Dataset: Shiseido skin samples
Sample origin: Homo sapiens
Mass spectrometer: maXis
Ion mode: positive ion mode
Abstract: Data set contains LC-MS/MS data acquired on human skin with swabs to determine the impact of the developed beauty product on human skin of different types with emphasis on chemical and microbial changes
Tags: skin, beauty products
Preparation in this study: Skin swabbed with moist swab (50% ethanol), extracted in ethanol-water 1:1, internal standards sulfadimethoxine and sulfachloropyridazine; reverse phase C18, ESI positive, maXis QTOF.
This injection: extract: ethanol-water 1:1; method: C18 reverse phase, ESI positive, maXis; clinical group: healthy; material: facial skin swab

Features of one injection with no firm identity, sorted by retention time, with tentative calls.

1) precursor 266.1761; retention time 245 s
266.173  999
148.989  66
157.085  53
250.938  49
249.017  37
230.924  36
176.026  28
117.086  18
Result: The ion is C13H25NNaO3+. This ion alone may not settle the call.

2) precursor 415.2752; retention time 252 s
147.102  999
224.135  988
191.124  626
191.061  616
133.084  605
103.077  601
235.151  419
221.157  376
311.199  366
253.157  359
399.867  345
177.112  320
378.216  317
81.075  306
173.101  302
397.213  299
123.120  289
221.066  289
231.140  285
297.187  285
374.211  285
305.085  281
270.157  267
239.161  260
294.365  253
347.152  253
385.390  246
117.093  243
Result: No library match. No confident formula. Fragments with one fitting formula: 117.093 C6H13O2+, 103.077 C5H11O2+.

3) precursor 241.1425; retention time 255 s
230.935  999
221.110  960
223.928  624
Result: The ion is C11H22NaO4+. This ion alone may not settle the call.

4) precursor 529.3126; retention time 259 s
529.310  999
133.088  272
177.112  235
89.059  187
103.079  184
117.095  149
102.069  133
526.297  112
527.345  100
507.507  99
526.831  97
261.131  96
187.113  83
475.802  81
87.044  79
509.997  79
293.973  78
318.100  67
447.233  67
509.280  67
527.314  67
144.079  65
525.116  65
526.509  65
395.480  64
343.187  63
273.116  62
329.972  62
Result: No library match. No confident formula. Fragments with one fitting formula: 89.059 C4H9O2+, 87.044 C4H7O2+.

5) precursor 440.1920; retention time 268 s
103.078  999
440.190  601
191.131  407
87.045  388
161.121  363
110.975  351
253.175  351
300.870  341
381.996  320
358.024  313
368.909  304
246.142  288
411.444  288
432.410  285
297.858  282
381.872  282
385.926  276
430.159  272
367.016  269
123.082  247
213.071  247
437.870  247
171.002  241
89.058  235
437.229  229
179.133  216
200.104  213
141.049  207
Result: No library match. No confident formula. Fragments with one fitting formula: 123.082 C8H11O+, 89.058 C4H9O2+, 87.045 C4H7O2+.

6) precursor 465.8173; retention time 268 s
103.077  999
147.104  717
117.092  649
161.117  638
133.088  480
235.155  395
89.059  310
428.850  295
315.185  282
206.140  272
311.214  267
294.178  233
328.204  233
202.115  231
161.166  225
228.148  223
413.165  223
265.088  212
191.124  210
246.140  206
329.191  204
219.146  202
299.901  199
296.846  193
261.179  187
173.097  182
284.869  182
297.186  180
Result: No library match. No confident formula. Fragments with one fitting formula: 161.166 C8H21N2O+, 89.059 C4H9O2+.

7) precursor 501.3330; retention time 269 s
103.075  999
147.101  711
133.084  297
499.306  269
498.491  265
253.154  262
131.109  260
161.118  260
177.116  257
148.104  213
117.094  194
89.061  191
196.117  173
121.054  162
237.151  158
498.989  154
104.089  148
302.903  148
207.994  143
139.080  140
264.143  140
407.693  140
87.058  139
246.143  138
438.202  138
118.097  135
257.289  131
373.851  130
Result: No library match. No confident formula. Fragments with one fitting formula: 118.097 C4H12N3O+, 89.061 C4H9O2+.

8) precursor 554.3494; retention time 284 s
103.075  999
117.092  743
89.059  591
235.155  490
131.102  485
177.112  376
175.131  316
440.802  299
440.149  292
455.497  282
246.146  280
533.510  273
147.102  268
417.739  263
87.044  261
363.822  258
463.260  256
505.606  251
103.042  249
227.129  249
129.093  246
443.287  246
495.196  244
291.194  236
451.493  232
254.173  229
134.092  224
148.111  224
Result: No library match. No confident formula. Fragments with one fitting formula: 129.093 C7H13O2+, 89.059 C4H9O2+, 87.044 C4H7O2+.
